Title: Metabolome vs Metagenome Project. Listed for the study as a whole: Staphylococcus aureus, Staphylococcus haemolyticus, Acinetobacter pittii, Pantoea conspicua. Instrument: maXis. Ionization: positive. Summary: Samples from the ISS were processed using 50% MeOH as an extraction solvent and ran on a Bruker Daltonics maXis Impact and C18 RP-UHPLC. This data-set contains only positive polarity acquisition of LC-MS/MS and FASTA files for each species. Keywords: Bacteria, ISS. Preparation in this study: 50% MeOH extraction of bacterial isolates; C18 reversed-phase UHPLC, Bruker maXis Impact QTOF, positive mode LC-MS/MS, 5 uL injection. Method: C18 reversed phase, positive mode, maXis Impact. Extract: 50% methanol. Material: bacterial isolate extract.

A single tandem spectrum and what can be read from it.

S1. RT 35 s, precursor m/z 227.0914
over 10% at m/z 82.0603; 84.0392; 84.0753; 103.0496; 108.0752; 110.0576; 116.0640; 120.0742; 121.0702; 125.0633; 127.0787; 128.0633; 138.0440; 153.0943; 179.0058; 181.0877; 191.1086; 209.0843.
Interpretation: Tentative composition C11H15O5+. Much of the strong signal is not assigned to this ion.
